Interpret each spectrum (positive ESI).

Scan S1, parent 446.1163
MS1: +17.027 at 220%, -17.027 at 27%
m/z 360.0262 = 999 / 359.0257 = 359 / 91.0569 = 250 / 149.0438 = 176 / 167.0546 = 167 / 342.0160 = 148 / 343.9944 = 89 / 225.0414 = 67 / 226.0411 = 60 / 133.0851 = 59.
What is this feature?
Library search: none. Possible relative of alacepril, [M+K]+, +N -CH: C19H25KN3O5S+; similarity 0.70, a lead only. No confident formula. Elutes at 395 s. Energy setting: 27.

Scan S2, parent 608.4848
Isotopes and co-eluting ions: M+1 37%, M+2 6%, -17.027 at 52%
m/z 387.3228 = 999 [C26H43O2+] / 277.2144 = 832 [C18H29O2+] / 459.3433 = 770 / 555.4365 = 612 [C36H59O4+] / 279.2298 = 579 [C18H31O2+] / 309.2764 = 559 [C20H37O2+] / 573.4484 = 501 [C36H61O5+] / 109.1004 = 501 [C8H13+] / 95.0849 = 500 [C7H11+] / 81.0692 = 489 [C6H9+].
Annotation?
Ion formula probably C36H66NO6+. This ion alone may not settle the call. (p = 0.66). Elutes at 400 s. Energy setting: 27.

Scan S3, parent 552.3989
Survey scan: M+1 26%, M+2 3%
m/z 184.0721 = 999 [C5H15NO4P+] / 552.3979 = 21 [C28H59NO7P+ precursor].
What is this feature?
Likely the lipid LPC 20:0 or its isomer PC O-20:0 (C28H58NO7P, [M+H]+). (p = 0.83). Elutes at 399 s. Energy setting: 27.

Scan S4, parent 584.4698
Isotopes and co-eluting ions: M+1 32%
m/z 133.0851 = 999 [C6H13O3+] / 89.0592 = 820 [C4H9O2+] / 177.1111 = 408 [C8H17O4+] / 371.2256 = 376 [C16H35O9+] / 511.8536 = 62 / 522.5108 = 62 / 327.1998 = 59 [C14H31O8+] / 403.1991 = 48 / 76.0041 = 47.
Annotation?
[M+NH4]+ of C30H62O9; a weak lead is CCCCCCCCCCCCCCOCCOCCOCCOCCOCCOCCOCCOCCO or something close to it. Class: Organooxygen compounds. (p = 0.60). Elutes at 396 s. Energy setting: 27.
Chance of each structure for C30H62O9 [M+NH4]+: CCCCCCCCCCCCCCOCCOCCOCCOCCOCCOCCOCCOCCO, p=0.60; something else, p=0.40

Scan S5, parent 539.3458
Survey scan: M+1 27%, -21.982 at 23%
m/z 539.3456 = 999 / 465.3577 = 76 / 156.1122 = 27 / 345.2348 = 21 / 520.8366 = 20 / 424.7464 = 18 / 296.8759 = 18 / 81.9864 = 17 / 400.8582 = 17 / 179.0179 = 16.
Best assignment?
Ion formula probably C32H52KO4+. This ion alone may not settle the call. Elutes at 400 s. Energy setting: 27.

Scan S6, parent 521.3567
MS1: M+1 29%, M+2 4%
m/z 461.3358 = 999 [C30H46NaO2+] / 521.3571 = 314 [C32H50NaO4+ precursor] / 184.0721 = 140.
What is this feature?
Ion formula probably C32H50NaO4+. (p = 0.64). Elutes at 398 s. Energy setting: 27.

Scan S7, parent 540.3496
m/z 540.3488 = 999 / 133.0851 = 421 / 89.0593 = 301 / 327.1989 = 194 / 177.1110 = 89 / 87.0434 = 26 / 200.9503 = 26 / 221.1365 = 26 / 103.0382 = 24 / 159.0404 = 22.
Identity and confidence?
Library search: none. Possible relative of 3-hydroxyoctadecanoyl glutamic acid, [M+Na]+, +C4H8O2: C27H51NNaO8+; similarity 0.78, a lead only. Ranked ion formulas (unconfirmed): C24H50N3O10+ (75% of fragment height). Top candidate: [M+H]+ of C24H49N3O10. Under C24H50N3O10+: fragments: 327.1989 C14H31O8+, 221.1365 C10H21O5+, 177.1110 C8H17O4+, 159.0404 C5H7N2O4+, 133.0851 C6H13O3+, 103.0382 C4H7O3+, 89.0593 C4H9O2+, 87.0434 C4H7O2+. The spectrum may be mixed. Elutes at 394 s. Energy setting: 27.

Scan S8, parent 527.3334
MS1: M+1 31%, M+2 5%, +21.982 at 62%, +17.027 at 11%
m/z 133.1004 = 999 [C10H13+] / 91.0538 = 54 [C7H7+] / 147.0795 = 47 [C10H11O+] / 153.0898 = 40 / 89.0592 = 27 / 105.0692 = 22.
What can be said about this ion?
C32H47O6+; most likely C32H46O6 as [M+H]+. No structure assigned. (p = 0.78). Elutes at 395 s. Energy setting: 27.

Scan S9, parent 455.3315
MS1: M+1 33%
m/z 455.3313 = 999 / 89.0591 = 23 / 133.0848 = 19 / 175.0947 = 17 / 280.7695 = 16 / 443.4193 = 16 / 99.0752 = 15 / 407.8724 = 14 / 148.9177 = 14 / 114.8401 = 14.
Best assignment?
Ion formula probably C24H48NaO6+. This ion alone may not settle the call. Elutes at 395 s. Energy setting: 27.

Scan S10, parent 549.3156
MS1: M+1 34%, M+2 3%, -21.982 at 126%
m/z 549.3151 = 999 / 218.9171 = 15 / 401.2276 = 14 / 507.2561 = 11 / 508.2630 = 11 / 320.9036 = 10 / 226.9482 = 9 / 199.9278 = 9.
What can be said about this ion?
Ion formula probably C32H46NaO6+. This ion alone may not settle the call. Elutes at 394 s. Energy setting: 27.

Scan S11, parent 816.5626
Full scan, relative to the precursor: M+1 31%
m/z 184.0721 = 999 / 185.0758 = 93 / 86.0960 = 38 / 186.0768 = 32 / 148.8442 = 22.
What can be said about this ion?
Ion formula probably C44H81NO10P+. The selected precursor is its M+2 isotope peak. (p = 0.80). Elutes at 398 s. Energy setting: 27.

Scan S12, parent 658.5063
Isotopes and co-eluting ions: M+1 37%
m/z 133.0852 = 999 [C6H13O3+] / 89.0592 = 868 [C4H9O2+] / 459.2773 = 248 [C20H43O11+] / 177.1109 = 243 [C8H17O4+] / 409.8766 = 94 / 456.3389 = 74 / 132.8879 = 72 / 349.1157 = 68 / 534.7758 = 67 / 321.9860 = 60.
What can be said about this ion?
C33H72NO11+; most likely C33H68O11 as [M+NH4]+. No structure assigned. Class: Organooxygen compounds. (p = 0.76). Elutes at 401 s. Energy setting: 27.
Chance of each structure for C33H68O11 [M+NH4]+: C13-Alcohol-10-ethoxylate, CCCCCCCCCCCCCOCCOCCOCCOCCOCCOCCOCCOCCOCCOCCO, p=0.23; CCCCCCCCCCCC(C)OCCOCCOCCOCCOCCOCCOCCOCCOCCOCCO, p=0.20; CC(C)CCCCCCCCCCOCCOCCOCCOCCOCCOCCOCCOCCOCCOCCO, p=0.05; something else, p=0.52

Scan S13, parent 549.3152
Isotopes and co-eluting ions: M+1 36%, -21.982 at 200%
m/z 549.3151 = 999 [C32H46NaO6+ precursor] / 401.2265 = 27 [C22H34NaO5+] / 345.2353 = 16 [C20H34NaO3+] / 273.3152 = 9 / 418.0482 = 9 / 250.9008 = 8 / 462.2693 = 8 / 528.9775 = 7.
What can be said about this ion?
Ion formula probably C32H46NaO6+. This ion alone may not settle the call. (p = 0.62). Elutes at 400 s. Energy setting: 27.

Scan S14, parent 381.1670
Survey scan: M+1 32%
m/z 339.1568 = 999 [C21H23O4+] / 381.1670 = 902 [C23H25O5+ precursor] / 297.1465 = 344 [C19H21O3+] / 339.1800 = 39 / 340.3553 = 21.
Best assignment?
Ion formula probably C23H25O5+. A better scan would help confirm this. (p = 0.69). Elutes at 399 s. Energy setting: 27.

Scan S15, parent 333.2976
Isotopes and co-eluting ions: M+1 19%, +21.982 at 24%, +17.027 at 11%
m/z 85.1008 = 999 [C6H13+] / 117.0902 = 265 [C6H13O2+] / 135.0019 = 127 / 199.0131 = 107 / 275.7034 = 93 / 81.0693 = 89 [C6H9+] / 150.1810 = 83.
Best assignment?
Ion formula probably C19H41O4+. A better scan would help confirm this. (p = 0.88). Elutes at 399 s. Energy setting: 27.
Chance of each structure for C19H40O4 [M+H]+: 2-[2-[2-(2-propylheptoxy)propoxy]propoxy]propan-1-ol, CCCCCC(CCC)COC(C)COC(C)COC(C)CO, p=0.09; 2-[2-(2-decoxypropoxy)propoxy]propan-1-ol, CCCCCCCCCCOC(C)COC(C)COC(C)CO, p=0.05; 2-[2-(2-tridecoxyethoxy)ethoxy]ethanol, CCCCCCCCCCCCCOCCOCCOCCO, p=0.03; something else, p=0.83

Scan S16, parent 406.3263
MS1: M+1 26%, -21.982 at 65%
m/z 360.3211 = 999 [C22H43NNaO+] / 406.3263 = 668 [C23H45NNaO3+ precursor] / 283.2610 = 33.
What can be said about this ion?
Ion formula C23H45NNaO3+; adduct and structure open. A better scan would help confirm this. (p = 0.90). Elutes at 398 s. Energy setting: 27.
Chance of each structure for C23H45NO3 [M+Na]+: Serinolamide A, CCCCCCCCCCCCCC=CCCC(=O)N(C)C(CO)COC, p=0.21; something else, p=0.79

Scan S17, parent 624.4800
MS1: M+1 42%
m/z 277.2145 = 999 [C18H29O2+] / 226.9500 = 490 / 95.0849 = 454 [C7H11+] / 294.9039 = 408 / 216.9213 = 286 / 161.1311 = 281 [C12H17+] / 81.0693 = 273 [C6H9+] / 336.9505 = 241 / 109.1005 = 237 [C8H13+] / 279.2299 = 228 [C18H31O2+].
Which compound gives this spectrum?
Ion formula probably C36H66NO7+. (p = 0.55). Elutes at 397 s. Energy setting: 27.

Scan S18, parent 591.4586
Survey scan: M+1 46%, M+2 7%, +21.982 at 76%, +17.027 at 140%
m/z 573.4474 = 999 [C36H61O5+] / 459.3448 = 977 [C29H47O4+] / 387.3232 = 773 [C26H43O2+] / 555.4384 = 733 [C36H59O4+] / 277.2146 = 724 [C18H29O2+] / 161.1311 = 604 [C12H17+] / 455.1666 = 496 / 81.0693 = 476 [C6H9+] / 95.0848 = 459 [C7H11+] / 295.2252 = 389 [C18H31O3+].
Annotation?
Ion formula probably C36H63O6+. A better scan would help confirm this. (p = 0.83). Elutes at 397 s. Energy setting: 27.

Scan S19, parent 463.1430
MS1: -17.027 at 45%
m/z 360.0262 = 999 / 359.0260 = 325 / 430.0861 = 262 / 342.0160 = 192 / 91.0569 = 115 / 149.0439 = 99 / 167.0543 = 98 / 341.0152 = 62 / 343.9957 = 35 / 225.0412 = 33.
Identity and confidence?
Reads as siloxane background ion. A better scan would help confirm this. (p = 0.93). Elutes at 395 s. Energy setting: 27.

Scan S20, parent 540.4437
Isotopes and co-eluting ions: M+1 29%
m/z 133.0852 = 999 / 89.0593 = 845 / 327.1994 = 525 [C14H31O8+] / 177.1111 = 336 / 283.1732 = 74 [C12H27O7+] / 239.1475 = 67 [C10H23O6+] / 200.9511 = 64 / 480.5890 = 49 / 141.0408 = 49 / 410.2800 = 48.
Identity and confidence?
[M+NH4]+ of C28H58O8; a weak lead is CCCCCCCCCCCCCCOCCOCCOCCOCCOCCOCCOCCO or something close to it. Class: Organooxygen compounds. (p = 0.58). Elutes at 401 s. Energy setting: 27.
Chance of each structure for C28H58O8 [M+NH4]+: CCCCCCCCCCCCCCOCCOCCOCCOCCOCCOCCOCCO, p=0.58; something else, p=0.42

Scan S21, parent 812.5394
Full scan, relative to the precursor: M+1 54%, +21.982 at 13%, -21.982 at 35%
m/z 184.0721 = 999 [C5H15NO4P+] / 629.4731 = 32 / 812.5355 = 30 [C44H79NO10P+ precursor] / 408.6964 = 26 / 651.6504 = 22 / 256.9465 = 20.
What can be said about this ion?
[M+H]+ of C44H78NO10P; a weak lead is CCCCCC=CCC1OC1CCCCCCCC(=O)OC(COC(=O)CCCCCCCCc1oc(CCC)c(C)c1C)COP(=O)([O-])OCC[N+](C)(C)C or something close to it. Class: Glycerophospholipids. (p = 0.50). Elutes at 396 s. Energy setting: 27.

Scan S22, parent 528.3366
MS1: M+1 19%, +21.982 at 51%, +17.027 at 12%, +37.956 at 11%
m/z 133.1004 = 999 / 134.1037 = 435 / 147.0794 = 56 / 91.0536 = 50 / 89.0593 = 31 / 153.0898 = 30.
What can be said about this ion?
C32H47O6+; most likely C32H46O6 as [M+H]+. No structure assigned. The selected precursor is its M+1 isotope peak. (p = 0.70). Elutes at 399 s. Energy setting: 27.

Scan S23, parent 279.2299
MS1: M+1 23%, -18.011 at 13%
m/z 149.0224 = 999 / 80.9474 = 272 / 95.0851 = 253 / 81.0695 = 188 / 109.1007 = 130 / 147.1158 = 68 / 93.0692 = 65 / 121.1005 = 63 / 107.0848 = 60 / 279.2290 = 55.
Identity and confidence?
Ion formula C18H31O2+; adduct and structure open. Some main peaks are unassigned, so the spectrum may be mixed. Elutes at 399 s. Energy setting: 27.

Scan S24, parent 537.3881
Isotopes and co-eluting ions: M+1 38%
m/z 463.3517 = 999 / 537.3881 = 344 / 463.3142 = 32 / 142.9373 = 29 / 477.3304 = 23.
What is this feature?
Ion formula probably C33H54NaO4+. (p = 0.58). Elutes at 400 s. Energy setting: 27.

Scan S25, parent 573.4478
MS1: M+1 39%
m/z 573.4485 = 999 [C36H61O5+ precursor] / 139.1109 = 968 [C9H15O+] / 277.2144 = 850 [C18H29O2+] / 555.4379 = 546 [C36H59O4+] / 133.1004 = 500 [C10H13+] / 399.3236 = 475 [C27H43O2+] / 417.3335 = 465 [C27H45O3+] / 459.3449 = 417 [C29H47O4+] / 291.2309 = 370 [C19H31O2+] / 81.0693 = 327 [C6H9+].
Annotation?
Ion formula probably C36H61O5+. (p = 0.65). Elutes at 400 s. Energy setting: 27.

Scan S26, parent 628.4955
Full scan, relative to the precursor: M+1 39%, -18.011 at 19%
m/z 133.0851 = 999 [C6H13O3+] / 89.0592 = 935 [C4H9O2+] / 288.9198 = 238 / 177.1109 = 226 [C8H17O4+] / 415.2515 = 195 [C18H39O10+] / 221.1372 = 124 [C10H21O5+] / 87.0436 = 81 [C4H7O2+] / 277.2133 = 73 [C18H29O2+] / 407.2984 = 66 / 179.1423 = 65 [C12H19O+].
What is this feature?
[M+NH4]+ of C32H66O10; a weak lead is CCCCCCCCCCCCCCOCCOCCOCCOCCOCCOCCOCCOCCOCCO or something close to it. Class: Organooxygen compounds. (p = 0.63). Elutes at 399 s. Energy setting: 27.
Chance of each structure for C32H66O10 [M+NH4]+: CCCCCCCCCCCCCCOCCOCCOCCOCCOCCOCCOCCOCCOCCO, p=0.63; something else, p=0.37

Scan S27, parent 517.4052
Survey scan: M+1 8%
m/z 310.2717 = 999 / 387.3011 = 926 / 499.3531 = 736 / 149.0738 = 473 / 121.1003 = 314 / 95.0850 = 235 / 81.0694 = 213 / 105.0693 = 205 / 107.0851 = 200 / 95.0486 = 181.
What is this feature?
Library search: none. No confident formula. Fragments with one fitting formula: 121.1003 C9H13+, 107.0851 C8H11+, 105.0693 C8H9+, 95.0850 C7H11+, 81.0694 C6H9+. Elutes at 398 s. Energy setting: 27.

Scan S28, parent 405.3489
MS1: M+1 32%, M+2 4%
m/z 405.3489 = 999 [C30H45+ precursor] / 95.0849 = 248 [C7H11+] / 109.1005 = 244 [C8H13+] / 123.1159 = 190 [C9H15+] / 149.1313 = 187 [C11H17+] / 147.1158 = 185 [C11H15+] / 121.1007 = 179 [C9H13+] / 119.0847 = 176 [C9H11+] / 159.1157 = 172 [C12H15+] / 173.1311 = 167 [C13H17+].
Which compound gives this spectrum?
Ion formula C30H45+; adduct and structure open. A better scan would help confirm this. (p = 0.95). Elutes at 396 s. Energy setting: 27.
Chance of each structure for C30H48O2 [M+H-2H2O]+: Ganodermadiol, CC(=CCCC(C)C1CCC2(C)C3=CCC4C(C)(CCC(O)C4(C)C)C3=CCC12C)CO, p=0.10; something else, p=0.90

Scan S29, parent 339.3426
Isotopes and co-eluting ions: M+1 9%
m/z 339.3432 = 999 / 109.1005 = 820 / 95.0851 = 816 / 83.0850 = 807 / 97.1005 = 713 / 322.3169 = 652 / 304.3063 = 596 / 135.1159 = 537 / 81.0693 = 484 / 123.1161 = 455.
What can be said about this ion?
Tentatively the lipid FA 22:1 amide (C22H43NO, [M+H]+). The selected precursor is its M+1 isotope peak. (p = 0.71). Elutes at 399 s. Energy setting: 27.

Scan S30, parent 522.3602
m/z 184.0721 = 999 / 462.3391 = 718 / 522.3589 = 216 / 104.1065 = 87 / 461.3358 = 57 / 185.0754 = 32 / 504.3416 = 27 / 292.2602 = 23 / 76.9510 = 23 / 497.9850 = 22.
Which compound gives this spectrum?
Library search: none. No confident formula. Mass differences fit C2H4O2 to 462.3391. Fragments with one fitting formula: 104.1065 C5H14NO+. Elutes at 399 s. Energy setting: 27.

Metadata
Organism: Helicoverpa armigera
Mass spectrometer: Thermo Fusion Tribrid Orbitrap
This injection: method: positive mode; treatment: artificial diet with rCanPI-7 protease inhibitor; time: early response (0.5-6 h); medium: artificial diet; material: whole larvae; chromatography: Reversed phase; ACQUITY UPLC HSS T3 (100 x 2.1mm,1.8um)
Study: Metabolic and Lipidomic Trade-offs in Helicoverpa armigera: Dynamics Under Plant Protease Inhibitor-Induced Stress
